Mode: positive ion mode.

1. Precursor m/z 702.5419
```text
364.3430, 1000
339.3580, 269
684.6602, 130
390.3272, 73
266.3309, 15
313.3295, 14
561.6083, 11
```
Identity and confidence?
The ion is C39H77NO7P+. A better scan would help confirm this. Much of the strong signal is not assigned to this ion. Retention time: 57.7 min.

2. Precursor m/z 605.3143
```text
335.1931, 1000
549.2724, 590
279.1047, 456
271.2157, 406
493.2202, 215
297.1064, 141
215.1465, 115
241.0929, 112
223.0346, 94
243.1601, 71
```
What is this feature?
The ion is C33H51O6P2+. A better scan would help confirm this. Retention time: 57.7 min.

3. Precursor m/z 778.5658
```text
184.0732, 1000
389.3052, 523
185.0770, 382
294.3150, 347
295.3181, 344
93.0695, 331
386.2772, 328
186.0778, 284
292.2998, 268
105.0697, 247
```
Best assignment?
By mass alone: 105.0697 C8H9+, 93.0695 C7H9+. No formula scored well. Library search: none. Retention time: 57.7 min.

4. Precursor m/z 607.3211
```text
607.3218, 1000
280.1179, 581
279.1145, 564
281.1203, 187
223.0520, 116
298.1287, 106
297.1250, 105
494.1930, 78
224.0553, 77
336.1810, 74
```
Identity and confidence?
Ion formula probably C33H51O6P2+. The selected precursor is its M+2 isotope peak. Retention time: 57.7 min.

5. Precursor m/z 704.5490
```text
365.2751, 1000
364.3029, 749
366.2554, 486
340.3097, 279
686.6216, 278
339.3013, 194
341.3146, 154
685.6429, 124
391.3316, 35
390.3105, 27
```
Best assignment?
Ion formula probably C39H77NO7P+. The selected precursor is its M+2 isotope peak. Retention time: 57.8 min.

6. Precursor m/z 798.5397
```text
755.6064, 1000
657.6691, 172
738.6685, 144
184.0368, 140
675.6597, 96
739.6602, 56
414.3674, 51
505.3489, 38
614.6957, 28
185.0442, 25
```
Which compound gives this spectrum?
The ion is C45H78NNaO7P+. A better scan would help confirm this. Much of the strong signal is not assigned to this ion. Retention time: 57.8 min.

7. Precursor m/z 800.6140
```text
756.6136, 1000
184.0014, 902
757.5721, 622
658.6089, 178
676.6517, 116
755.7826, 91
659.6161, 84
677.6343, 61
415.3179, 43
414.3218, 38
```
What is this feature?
Ion formula probably C45H87NO8P+. A better scan would help confirm this. Retention time: 57.8 min.
Annotated peaks: m/z 184.0014 C3H7NO6P+ | m/z 757.5721 C43H82O8P+

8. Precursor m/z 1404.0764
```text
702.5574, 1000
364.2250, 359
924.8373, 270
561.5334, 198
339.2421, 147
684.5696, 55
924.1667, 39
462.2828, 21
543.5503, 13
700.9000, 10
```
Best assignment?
Ion formula probably C78H153N2O14P2+. Another ion of the same compound would help confirm this. Much of the strong signal is not assigned to this ion. Retention time: 57.8 min.

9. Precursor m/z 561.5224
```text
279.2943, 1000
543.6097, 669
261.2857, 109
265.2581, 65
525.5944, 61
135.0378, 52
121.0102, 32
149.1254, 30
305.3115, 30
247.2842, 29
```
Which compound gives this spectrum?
Ion formula probably C37H69O3+. A better scan would help confirm this. Much of the strong signal is not assigned to this ion. Retention time: 57.9 min.

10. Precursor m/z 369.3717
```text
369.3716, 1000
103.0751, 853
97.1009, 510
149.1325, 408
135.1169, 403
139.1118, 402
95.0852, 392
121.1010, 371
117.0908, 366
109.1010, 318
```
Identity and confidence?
Ion formula probably C24H49O2+. Retention time: 57.9 min.
Annotated peaks: m/z 95.0852 C7H11+ | m/z 97.1009 C7H13+ | m/z 103.0751 C5H11O2+ | m/z 109.1010 C8H13+ | m/z 117.0908 C6H13O2+ | m/z 121.1010 C9H13+ | m/z 135.1169 C10H15+ | m/z 139.1118 C9H15O+ | m/z 149.1325 C11H17+ | m/z 369.3716 C24H49O2+ (precursor)

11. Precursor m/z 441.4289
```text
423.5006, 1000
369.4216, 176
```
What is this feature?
Ion formula probably C28H57O3+. Another ion of the same compound would help confirm this. Much of the strong signal is not assigned to this ion. Retention time: 58.0 min.

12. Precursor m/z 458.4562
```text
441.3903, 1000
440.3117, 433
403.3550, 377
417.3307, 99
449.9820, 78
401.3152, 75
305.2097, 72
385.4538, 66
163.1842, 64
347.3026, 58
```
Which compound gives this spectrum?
Ion formula probably C28H60NO3+. A better scan would help confirm this. Much of the strong signal is not assigned to this ion. Retention time: 58.1 min.

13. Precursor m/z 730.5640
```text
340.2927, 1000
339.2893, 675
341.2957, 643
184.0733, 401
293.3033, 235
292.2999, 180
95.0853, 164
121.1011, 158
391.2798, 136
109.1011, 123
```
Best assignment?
By mass alone: 121.1011 C9H13+, 109.1011 C8H13+, 95.0853 C7H11+. No formula scored well. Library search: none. Retention time: 58.1 min.

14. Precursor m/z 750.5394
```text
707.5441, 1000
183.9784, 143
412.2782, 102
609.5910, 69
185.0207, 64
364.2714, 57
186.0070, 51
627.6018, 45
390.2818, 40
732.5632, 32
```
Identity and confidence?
Ion formula probably C41H78NNaO7P+. A better scan would help confirm this. Much of the strong signal is not assigned to this ion. Retention time: 58.3 min.

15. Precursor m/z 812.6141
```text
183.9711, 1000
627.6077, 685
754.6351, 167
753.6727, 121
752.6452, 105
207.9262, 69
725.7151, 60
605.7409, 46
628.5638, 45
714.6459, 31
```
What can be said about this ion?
Ion formula probably C46H87NO8P+. Much of the strong signal is not assigned to this ion. Retention time: 58.3 min.

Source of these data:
Sample origin: Homo sapiens
Acquired on: LTQ Orbitrap Velos
Run details: treatment: MERS-CoV delta4b mutant infection; material: Calu-3 2B4 cells; time: 18 hours; method: lipidomics, positive mode
Dataset: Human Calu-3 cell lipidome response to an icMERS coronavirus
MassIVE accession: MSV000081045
